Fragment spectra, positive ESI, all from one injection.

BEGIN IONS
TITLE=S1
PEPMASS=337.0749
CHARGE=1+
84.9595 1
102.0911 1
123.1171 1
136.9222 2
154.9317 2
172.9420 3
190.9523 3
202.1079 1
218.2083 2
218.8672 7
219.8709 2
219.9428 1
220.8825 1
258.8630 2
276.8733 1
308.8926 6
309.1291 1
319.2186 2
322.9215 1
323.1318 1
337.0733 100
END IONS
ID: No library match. Formula: undetermined. Eluted at 867 s.

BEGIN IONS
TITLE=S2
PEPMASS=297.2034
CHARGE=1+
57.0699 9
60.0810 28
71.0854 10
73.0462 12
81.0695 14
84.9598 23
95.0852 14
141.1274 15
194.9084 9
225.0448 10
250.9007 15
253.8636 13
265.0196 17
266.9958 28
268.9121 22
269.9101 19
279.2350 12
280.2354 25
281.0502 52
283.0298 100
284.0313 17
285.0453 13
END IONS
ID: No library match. Formula: undetermined. Eluted at 864 s.

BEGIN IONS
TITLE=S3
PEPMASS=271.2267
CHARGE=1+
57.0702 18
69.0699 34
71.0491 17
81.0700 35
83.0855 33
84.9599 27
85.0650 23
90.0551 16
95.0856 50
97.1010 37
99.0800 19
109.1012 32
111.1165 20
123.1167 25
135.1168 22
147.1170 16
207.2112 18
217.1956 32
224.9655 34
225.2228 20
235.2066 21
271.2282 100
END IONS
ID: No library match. Formula: undetermined. Neutral losses: 3 H2O to 217.1956, CH2O2 + H2O to 207.2112. Eluted at 869 s.

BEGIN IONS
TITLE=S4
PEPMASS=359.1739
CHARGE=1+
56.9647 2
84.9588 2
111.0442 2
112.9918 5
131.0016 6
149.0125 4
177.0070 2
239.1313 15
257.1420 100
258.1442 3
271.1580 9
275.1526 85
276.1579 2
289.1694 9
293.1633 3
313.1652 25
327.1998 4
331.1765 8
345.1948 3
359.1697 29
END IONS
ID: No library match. Tentative formulas, best first: C14H33O6P2+ (score 0.10, explains 61%). Eluted at 875 s.

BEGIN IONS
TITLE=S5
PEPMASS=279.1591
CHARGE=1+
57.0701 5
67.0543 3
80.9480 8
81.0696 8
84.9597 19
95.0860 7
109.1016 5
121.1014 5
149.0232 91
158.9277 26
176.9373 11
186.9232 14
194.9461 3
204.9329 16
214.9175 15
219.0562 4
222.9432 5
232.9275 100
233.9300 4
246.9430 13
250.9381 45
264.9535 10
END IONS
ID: Likely formula C16H22O4 ([M+H]+, ion C16H23O4+). Some main peaks are unassigned, so the spectrum may be mixed. Eluted at 866 s.

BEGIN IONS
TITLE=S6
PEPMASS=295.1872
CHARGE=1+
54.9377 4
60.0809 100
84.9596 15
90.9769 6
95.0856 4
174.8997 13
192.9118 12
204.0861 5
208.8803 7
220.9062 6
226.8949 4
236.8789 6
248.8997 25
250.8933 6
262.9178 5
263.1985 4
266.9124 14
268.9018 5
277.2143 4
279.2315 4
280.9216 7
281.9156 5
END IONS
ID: Tentative composition C12H27N2O6+. The call may need more than this one scan. Eluted at 865 s.
Assigned peaks: 60.0809 C3H10N+
Chance of each structure for C12H23NO6 [M+NH4]+: 0.06 CCC(C)OC1OC(CO)C(O)C(O)C1NC(C)=O | 0.06 CCCCOC1OC(CO)C(O)C(O)C1NC(C)=O | 0.05 tert-Butyl 2-acetamido-2-deoxy-b-glucopyranoside, CC(=O)NC1C(OC(C)(C)C)OC(CO)C(O)C1O | 0.83 not listed

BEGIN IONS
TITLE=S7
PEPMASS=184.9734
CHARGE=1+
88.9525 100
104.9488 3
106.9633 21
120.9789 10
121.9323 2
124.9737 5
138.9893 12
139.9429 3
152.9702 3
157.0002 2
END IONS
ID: Likely inorganic or metal-containing ion. Eluted at 864 s.

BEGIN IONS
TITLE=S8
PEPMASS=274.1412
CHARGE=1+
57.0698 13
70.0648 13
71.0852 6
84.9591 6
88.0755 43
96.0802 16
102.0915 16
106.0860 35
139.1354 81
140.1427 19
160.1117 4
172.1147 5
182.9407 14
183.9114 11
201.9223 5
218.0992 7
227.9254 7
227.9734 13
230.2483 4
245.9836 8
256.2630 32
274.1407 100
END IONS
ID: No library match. Formula: undetermined. Eluted at 874 s.

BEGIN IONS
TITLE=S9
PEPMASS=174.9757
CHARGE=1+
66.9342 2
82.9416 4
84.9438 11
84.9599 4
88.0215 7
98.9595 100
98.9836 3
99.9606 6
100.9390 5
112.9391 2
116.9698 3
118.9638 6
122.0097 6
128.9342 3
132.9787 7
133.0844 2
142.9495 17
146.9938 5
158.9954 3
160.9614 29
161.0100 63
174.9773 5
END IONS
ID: Likely inorganic or metal-containing ion. Eluted at 868 s.

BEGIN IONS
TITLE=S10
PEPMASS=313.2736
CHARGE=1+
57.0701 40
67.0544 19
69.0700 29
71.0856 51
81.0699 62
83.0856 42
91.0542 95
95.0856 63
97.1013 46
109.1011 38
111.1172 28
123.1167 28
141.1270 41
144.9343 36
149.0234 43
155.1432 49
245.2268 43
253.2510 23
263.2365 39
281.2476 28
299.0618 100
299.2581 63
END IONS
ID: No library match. Formula: undetermined. Neutral losses: CH4O to 281.2476. Eluted at 868 s.

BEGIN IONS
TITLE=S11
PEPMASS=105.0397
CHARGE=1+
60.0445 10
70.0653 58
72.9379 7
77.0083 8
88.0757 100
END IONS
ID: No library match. Formula: undetermined. Eluted at 876 s.

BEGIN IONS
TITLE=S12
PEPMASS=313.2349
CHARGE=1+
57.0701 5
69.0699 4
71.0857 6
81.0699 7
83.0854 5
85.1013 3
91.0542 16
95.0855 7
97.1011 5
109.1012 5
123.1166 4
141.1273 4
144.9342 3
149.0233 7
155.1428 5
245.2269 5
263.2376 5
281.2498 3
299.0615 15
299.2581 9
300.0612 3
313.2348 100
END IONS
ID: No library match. Formula: undetermined. Eluted at 867 s.

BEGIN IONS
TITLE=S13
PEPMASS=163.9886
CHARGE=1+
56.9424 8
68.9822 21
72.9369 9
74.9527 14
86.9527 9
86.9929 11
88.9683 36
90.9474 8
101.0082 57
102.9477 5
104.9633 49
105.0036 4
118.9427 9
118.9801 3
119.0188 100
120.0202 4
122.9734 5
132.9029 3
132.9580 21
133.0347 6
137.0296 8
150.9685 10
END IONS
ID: Likely inorganic or metal-containing ion. Eluted at 870 s.

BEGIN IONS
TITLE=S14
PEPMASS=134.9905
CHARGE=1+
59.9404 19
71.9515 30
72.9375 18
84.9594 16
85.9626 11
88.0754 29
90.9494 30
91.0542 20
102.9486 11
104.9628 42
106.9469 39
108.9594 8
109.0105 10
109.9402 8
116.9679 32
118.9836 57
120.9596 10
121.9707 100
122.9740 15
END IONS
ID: Likely inorganic or metal-containing ion. Eluted at 867 s.

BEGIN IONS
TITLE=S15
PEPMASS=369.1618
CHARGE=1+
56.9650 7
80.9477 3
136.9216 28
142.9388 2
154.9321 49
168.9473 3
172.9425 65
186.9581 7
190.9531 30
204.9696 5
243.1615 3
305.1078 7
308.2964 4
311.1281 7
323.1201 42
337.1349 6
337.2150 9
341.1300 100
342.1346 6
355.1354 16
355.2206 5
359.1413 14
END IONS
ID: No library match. Formula: undetermined. Neutral losses: C2H4 to 341.1300, C2H6O to 323.1201. Eluted at 868 s.

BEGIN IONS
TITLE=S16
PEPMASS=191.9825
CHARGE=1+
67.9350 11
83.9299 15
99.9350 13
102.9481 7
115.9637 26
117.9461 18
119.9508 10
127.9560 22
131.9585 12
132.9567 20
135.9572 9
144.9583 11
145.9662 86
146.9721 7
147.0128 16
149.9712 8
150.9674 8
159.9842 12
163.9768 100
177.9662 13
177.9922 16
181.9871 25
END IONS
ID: Likely inorganic or metal-containing ion. Eluted at 875 s.

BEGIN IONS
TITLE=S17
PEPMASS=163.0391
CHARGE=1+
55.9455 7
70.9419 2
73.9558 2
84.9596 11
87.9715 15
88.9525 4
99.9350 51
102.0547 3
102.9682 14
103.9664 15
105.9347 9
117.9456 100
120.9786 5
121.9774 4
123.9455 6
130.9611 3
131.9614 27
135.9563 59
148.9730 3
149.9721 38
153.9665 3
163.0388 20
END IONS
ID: Likely inorganic or metal-containing ion. Eluted at 869 s.

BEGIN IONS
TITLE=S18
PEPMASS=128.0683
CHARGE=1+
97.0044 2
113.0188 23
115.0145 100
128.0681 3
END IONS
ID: The ion is C4H11NNaO2+. Another ion of the same compound would help confirm this. Some main peaks are unassigned, so the spectrum may be mixed. Eluted at 876 s.

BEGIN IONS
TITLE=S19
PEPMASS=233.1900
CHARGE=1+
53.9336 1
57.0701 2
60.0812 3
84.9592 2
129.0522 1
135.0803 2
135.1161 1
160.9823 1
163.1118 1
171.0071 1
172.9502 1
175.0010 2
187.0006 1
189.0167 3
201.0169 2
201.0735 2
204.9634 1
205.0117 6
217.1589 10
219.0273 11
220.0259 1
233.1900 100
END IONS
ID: Tentative composition C16H25O+. Eluted at 866 s.

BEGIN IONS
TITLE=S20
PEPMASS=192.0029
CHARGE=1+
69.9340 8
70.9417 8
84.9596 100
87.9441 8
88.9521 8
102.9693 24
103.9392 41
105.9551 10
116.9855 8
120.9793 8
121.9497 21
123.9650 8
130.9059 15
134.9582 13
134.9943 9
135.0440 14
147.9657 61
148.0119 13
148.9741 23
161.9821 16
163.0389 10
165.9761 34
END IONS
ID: Likely inorganic or metal-containing ion. Eluted at 864 s.

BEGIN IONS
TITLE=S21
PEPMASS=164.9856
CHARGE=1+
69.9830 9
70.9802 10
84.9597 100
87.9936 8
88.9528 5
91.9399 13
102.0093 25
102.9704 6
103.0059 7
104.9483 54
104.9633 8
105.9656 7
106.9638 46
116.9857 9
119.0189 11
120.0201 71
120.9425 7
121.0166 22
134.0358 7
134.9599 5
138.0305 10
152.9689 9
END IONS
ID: Likely inorganic or metal-containing ion. Eluted at 867 s.

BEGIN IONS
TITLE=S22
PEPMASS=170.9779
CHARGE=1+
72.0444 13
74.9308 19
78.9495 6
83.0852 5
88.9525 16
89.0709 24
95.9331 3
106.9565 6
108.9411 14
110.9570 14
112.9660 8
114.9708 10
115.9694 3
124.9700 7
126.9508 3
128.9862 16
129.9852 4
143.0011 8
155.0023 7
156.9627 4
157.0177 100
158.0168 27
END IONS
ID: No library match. Formula: undetermined. Neutral losses: C2H4O2 to 110.9570. Eluted at 871 s.

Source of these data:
Organism or sample type: Mus musculus
MS platform: Q Exactive HF
Study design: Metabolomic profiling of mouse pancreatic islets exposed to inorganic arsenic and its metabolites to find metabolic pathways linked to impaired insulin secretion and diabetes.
This injection: material: pancreatic islets
Study: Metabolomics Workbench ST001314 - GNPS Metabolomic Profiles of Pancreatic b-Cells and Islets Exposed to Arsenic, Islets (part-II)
